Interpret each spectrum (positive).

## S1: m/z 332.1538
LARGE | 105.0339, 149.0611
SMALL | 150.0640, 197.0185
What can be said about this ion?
Likely Diethylene glycol dibenzoate, O=C(OCCOCCOC(=O)c1ccccc1)c1ccccc1 (C18H18O5, [M+NH4]+). Class: Benzene and substituted derivatives. This scan alone may not settle the call. Estimated probability 0.85. It comes off at 1.8 min.
Structure candidates for C18H18O5 [M+NH4]+, most likely first: 0.85 Diethylene glycol dibenzoate, O=C(OCCOCCOC(=O)c1ccccc1)c1ccccc1; 0.15 not listed
Peak assignments: 149.0611 = C9H9O2+ (piece *CCOC(=O)c1ccccc1); 105.0339 = C7H5O+ benzoyl

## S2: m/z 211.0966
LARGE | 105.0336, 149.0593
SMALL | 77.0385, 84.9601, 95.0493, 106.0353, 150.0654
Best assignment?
Likely 2-(2-Hydroxyethoxy)ethyl benzoate, O=C(OCCOCCO)c1ccccc1 (C11H14O4, [M+H]+). Class: Benzene and substituted derivatives. Estimated probability 0.75. It comes off at 0.6 min.
Structure candidates for C11H14O4 [M+H]+, most likely first: 0.75 2-(2-Hydroxyethoxy)ethyl benzoate, O=C(OCCOCCO)c1ccccc1; 0.25 not listed
Peak assignments: 149.0593 = C9H9O2+ (piece *CCOC(=O)c1ccccc1); 105.0336 = C7H5O+ benzoyl; 95.0493 = C6H7O+; 77.0385 = C6H5+ phenyl

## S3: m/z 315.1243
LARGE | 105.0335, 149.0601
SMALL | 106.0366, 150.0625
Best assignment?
Likely Diethylene glycol dibenzoate, O=C(OCCOCCOC(=O)c1ccccc1)c1ccccc1 or a close isomer (C18H18O5, [M+H]+). Estimated probability 0.89. It comes off at 0.6 min.
Structure candidates for C18H18O5 [M+H]+, most likely first: 0.48 Diethylene glycol dibenzoate, O=C(OCCOCCOC(=O)c1ccccc1)c1ccccc1; 0.52 not listed
Peak assignments: 149.0601 = C9H9O2+; 105.0335 = C7H5O+

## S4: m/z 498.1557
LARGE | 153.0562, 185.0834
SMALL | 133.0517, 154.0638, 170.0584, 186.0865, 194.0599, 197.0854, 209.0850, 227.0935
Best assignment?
Best ion formula, uncertain: C19H29N3NaO9S+. Another ion of the same compound would help confirm this. Estimated probability 0.57. It comes off at 2.5 min.
Peak assignments: 209.0850 = C8H17O4S+; 197.0854 = C7H17O4S+; 153.0562 = C8H9O3+

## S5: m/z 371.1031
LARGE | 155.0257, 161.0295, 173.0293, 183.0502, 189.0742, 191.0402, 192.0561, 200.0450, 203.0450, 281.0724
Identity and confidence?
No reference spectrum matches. No confident formula. Neutral losses: C6H12O6 to 191.0402. It comes off at 0.3 min.

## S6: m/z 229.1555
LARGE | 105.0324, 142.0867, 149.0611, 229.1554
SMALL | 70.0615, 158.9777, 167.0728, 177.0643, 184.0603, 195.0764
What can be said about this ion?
Ion formula C11H21N2O3+; adduct and structure open. This scan alone may not settle the call. Estimated probability 0.97. It comes off at 0.3 min.
Structure candidates, most likely first: 0.30 Tmap, CC(C(=O)N1CCCC1C(=O)[O-])[N+](C)(C)C as [M]+; 0.03 C[N+](C)(C)CCC(=O)N1CCCC1C(=O)O as [M]+ (in silico); 0.67 not listed
Peak assignments: 229.1554 = C11H21N2O3+ (precursor); 142.0867 = C7H12NO2+ (loss of C4H9NO); 105.0324 = C7H5O+

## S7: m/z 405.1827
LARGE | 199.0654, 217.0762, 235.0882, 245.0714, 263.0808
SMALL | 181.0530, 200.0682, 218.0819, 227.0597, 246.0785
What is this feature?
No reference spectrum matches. Ranked ion formulas (unconfirmed): C21H26FN2O5+ (100% of fragment height). It comes off at 1.0 min.

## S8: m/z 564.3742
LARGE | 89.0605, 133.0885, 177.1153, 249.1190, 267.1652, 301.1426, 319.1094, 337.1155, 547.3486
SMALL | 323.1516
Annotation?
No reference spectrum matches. No confident formula. Neutral losses: NH3 to 547.3486. By mass alone: 89.0605 C4H9O2+. Commonly read as 89.0605 (polyethylene glycol unit), though other structures fit. It comes off at 3.3 min.

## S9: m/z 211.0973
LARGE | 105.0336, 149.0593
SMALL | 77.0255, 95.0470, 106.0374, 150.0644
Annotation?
Likely 2-(2-Hydroxyethoxy)ethyl benzoate, O=C(OCCOCCO)c1ccccc1 (C11H14O4, [M+H]+). Class: Benzene and substituted derivatives. Estimated probability 0.75. It comes off at 0.0 min.
Structure candidates for C11H14O4 [M+H]+, most likely first: 0.75 2-(2-Hydroxyethoxy)ethyl benzoate, O=C(OCCOCCO)c1ccccc1; 0.25 not listed
Peak assignments: 149.0593 = C9H9O2+ (piece *CCOC(=O)c1ccccc1); 105.0336 = C7H5O+ benzoyl

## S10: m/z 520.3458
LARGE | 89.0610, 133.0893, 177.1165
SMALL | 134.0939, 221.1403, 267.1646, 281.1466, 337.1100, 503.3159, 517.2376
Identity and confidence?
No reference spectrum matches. No confident formula. Neutral losses: NH3 to 503.3159. By mass alone: 89.0610 C4H9O2+. Commonly read as 89.0610 (polyethylene glycol unit), though other structures fit. It comes off at 3.2 min.

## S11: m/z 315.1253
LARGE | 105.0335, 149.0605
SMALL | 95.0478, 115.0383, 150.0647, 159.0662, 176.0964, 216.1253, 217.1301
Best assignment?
Likely Diethylene glycol dibenzoate, O=C(OCCOCCOC(=O)c1ccccc1)c1ccccc1 or a close isomer (C18H18O5, [M+H]+). Estimated probability 0.87. It comes off at 1.5 min.
Structure candidates for C18H18O5 [M+H]+, most likely first: 0.47 Diethylene glycol dibenzoate, O=C(OCCOCCOC(=O)c1ccccc1)c1ccccc1; 0.53 not listed
Peak assignments: 159.0662 = C7H11O4+; 149.0605 = C9H9O2+; 115.0383 = C5H7O3+; 105.0335 = C7H5O+

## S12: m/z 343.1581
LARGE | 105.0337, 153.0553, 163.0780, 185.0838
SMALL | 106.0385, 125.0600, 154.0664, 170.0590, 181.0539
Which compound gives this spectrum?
Best ion formula, uncertain: C20H23O5+. This scan alone may not settle the call. Much of the strong signal is not assigned to this ion. It comes off at 2.3 min.

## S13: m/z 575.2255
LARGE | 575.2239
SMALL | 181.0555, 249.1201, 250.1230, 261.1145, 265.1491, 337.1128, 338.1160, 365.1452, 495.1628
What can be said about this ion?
Best ion formula, uncertain: C31H36NaO9+. This scan alone may not settle the call. It comes off at 3.3 min.

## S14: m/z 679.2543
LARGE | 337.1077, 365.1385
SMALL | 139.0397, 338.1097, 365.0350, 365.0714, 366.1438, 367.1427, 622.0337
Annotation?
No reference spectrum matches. Ranked ion formulas (unconfirmed): C33H43O15+ (93% of fragment height). It comes off at 1.5 min.

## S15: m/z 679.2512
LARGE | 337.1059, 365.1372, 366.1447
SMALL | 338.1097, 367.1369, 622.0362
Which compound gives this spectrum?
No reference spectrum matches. Ranked ion formulas (unconfirmed): C40H39O10+ (92% of fragment height). It comes off at 0.7 min.

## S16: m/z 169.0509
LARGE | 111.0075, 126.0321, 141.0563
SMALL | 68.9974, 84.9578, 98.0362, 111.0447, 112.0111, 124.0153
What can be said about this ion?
[M+H]+ of C8H8O4; best candidate, uncertain: 2,6-Dimethoxyquinone, COC1=CC(=O)C=C(OC)C1=O. Class: Organooxygen compounds. Estimated probability 0.60. It comes off at 1.7 min.
Structure candidates for C8H8O4 [M+H]+, most likely first: 0.60 2,6-Dimethoxyquinone, COC1=CC(=O)C=C(OC)C1=O; 0.14 2,5-Dimethoxy-1,4-benzoquinone, COC1=CC(=O)C(OC)=CC1=O; 0.05 4,5-dimethoxycyclohexa-3,5-diene-1,2-dione, COC1=CC(=O)C(=O)C=C1OC; 0.04 3,5-dimethoxycyclohexa-3,5-diene-1,2-dione, COC1=CC(=O)C(=O)C(OC)=C1; 0.17 not listed
Peak assignments: 141.0563 = C7H9O3+ (loss of CO); 111.0447 = C6H7O2+ (loss of C2H2O2); 111.0075 = C5H3O3+ (loss of C3H6O); 68.9974 = C3HO2+

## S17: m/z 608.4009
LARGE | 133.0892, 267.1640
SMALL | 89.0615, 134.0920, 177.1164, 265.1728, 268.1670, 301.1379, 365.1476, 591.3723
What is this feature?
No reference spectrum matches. No confident formula. By mass alone: 89.0615 C4H9O2+. Commonly read as 89.0615 (polyethylene glycol unit), though other structures fit. It comes off at 3.4 min.

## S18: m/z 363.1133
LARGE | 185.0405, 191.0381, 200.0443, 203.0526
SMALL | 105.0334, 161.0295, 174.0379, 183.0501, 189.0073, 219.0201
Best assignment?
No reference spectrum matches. Ranked ion formulas (unconfirmed): C16H19N4O4S+ (96% of fragment height). Neutral losses: C6H12O6 to 183.0501. It comes off at 0.3 min.

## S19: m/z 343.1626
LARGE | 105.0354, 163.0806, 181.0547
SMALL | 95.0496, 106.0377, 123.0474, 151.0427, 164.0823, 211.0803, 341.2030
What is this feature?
C19H23N2O4+; most likely C19H22N2O4 as [M+H]+. No structure assigned. This scan alone may not settle the call. Estimated probability 0.73. It comes off at 3.1 min.
Peak assignments: 105.0354 = C7H5O+; 95.0496 = C6H7O+

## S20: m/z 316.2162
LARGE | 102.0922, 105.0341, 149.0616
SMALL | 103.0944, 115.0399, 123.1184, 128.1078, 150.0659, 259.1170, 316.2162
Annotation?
C16H30NO5+; most likely C16H29NO5 as [M+H]+. No structure assigned. This scan alone may not settle the call. Estimated probability 0.77. It comes off at 2.3 min.
Structure candidates for C16H29NO5 [M+H]+, most likely first: 0.09 COC(=O)CCC(=O)OCCN1C(C)(C)CC(O)CC1(C)C; 0.03 CC1(C)CC(OC(=O)CCCC(=O)O)CC(C)(C)N1CCO (in silico); 0.88 not listed
Peak assignments: 316.2162 = C16H30NO5+ (precursor); 149.0616 = C9H9O2+; 128.1078 = C7H14NO+; 123.1184 = C9H15+; 115.0399 = C5H7O3+; 105.0341 = C7H5O+; 102.0922 = C5H12NO+

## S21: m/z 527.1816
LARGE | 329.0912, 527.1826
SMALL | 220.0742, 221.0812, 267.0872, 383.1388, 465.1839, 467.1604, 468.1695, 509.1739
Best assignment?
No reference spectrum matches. Ranked ion formulas (unconfirmed): C30H27N2O7+ (100% of fragment height). Neutral losses: H2O to 509.1739, C2H4O2 to 467.1604. It comes off at 2.8 min.

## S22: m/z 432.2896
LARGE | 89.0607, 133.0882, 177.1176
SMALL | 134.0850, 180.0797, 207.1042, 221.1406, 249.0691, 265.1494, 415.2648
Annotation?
Best ion formula, uncertain: C24H38N3O4+. This scan alone may not settle the call. Estimated probability 0.70. It comes off at 3.0 min.
Peak assignments: 415.2648 = C24H35N2O4+ (loss of NH3); 180.0797 = C13H10N+

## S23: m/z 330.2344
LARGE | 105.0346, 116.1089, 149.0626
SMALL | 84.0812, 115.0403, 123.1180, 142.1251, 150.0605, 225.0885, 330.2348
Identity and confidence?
Best ion formula, uncertain: C16H30N3O4+. The selected precursor is its M+2 isotope peak. It comes off at 2.9 min.

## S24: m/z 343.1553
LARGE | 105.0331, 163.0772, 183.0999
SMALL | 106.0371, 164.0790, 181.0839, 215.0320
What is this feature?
[M+H]+ of C20H22O5; best candidate, uncertain: Di(propylene glycol) dibenzoate, CC(COCC(C)OC(=O)c1ccccc1)OC(=O)c1ccccc1. Class: Benzene and substituted derivatives. Estimated probability 0.59. It comes off at 1.2 min.
Structure candidates for C20H22O5 [M+H]+, most likely first: 0.59 Di(propylene glycol) dibenzoate, CC(COCC(C)OC(=O)c1ccccc1)OC(=O)c1ccccc1; 0.11 2-(2-benzoyloxypropoxy)propyl benzoate, CC(COC(=O)c1ccccc1)OCC(C)OC(=O)c1ccccc1; 0.10 3-(3-benzoyloxypropoxy)propyl benzoate, O=C(OCCCOCCCOC(=O)c1ccccc1)c1ccccc1; 0.09 2-(1-benzoyloxypropan-2-yloxy)propyl benzoate, CC(COC(=O)c1ccccc1)OC(C)COC(=O)c1ccccc1; 0.11 not listed
Peak assignments: 215.0320 = C12H7O4+; 183.0999 = C10H15O3+; 163.0772 = C10H11O2+; 105.0331 = C7H5O+

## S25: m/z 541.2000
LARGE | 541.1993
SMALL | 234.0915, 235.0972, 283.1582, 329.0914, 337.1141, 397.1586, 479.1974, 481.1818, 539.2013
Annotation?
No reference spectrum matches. No confident formula. Neutral losses: C2H4O2 to 481.1818. It comes off at 3.0 min.

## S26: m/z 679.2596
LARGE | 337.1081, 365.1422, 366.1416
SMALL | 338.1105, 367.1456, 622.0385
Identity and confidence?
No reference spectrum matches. Ranked ion formulas (unconfirmed): C33H43O15+ (94% of fragment height). It comes off at 2.3 min.

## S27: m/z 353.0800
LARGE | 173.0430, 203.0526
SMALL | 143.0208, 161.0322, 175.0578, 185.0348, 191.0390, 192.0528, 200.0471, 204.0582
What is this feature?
Best ion formula, uncertain: C15H23NaO2PS2+. This scan alone may not settle the call. It comes off at 0.2 min.

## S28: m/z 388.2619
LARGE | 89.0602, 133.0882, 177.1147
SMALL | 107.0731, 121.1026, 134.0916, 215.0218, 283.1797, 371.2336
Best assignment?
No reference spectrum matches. No confident formula. Neutral losses: NH3 to 371.2336. By mass alone: 121.1026 C9H13+, 89.0602 C4H9O2+. Commonly read as 89.0602 (polyethylene glycol unit), though other structures fit. It comes off at 2.8 min.

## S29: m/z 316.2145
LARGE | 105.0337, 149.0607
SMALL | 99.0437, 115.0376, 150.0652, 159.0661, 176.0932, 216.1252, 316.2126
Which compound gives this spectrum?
Best ion formula, uncertain: C16H30NO5+. This scan alone may not settle the call. Estimated probability 0.71. It comes off at 1.5 min.
Structure candidates for C16H29NO5 [M+H]+, most likely first: 0.26 COC(=O)CCC(=O)OCCN1C(C)(C)CC(O)CC1(C)C; 0.05 C=C(CC(=O)OC)OOCCN1C(C)(C)CC(O)CC1(C)C; 0.03 COC(=O)CCC(=O)OCCN1C(C)(C)CCC(O)C1(C)C; 0.66 not listed
Peak assignments: 316.2126 = C16H30NO5+ (precursor); 216.1252 = C10H18NO4+; 176.0932 = C7H14NO4+; 159.0661 = C7H11O4+; 149.0607 = C9H9O2+; 105.0337 = C7H5O+

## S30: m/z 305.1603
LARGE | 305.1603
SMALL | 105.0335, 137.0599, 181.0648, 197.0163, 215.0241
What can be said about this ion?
Likely Hexaethylene glycol, OCCOCCOCCOCCOCCOCCO (C12H26O7, [M+Na]+). Another ion of the same compound would help confirm this. Estimated probability 0.75. It comes off at 2.1 min.
Peak assignments: 305.1603 = C12H26NaO7+ (precursor); 137.0599 = C8H9O2+; 105.0335 = C7H5O+

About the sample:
Species: Homo sapiens
Mass spectrometer: maXis
Preparation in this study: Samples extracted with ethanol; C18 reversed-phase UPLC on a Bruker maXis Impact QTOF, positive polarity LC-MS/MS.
Sample: clinical group: healthy late preterm infant; material: skin swab; method: C18 RP-UPLC maXis Impact positive mode
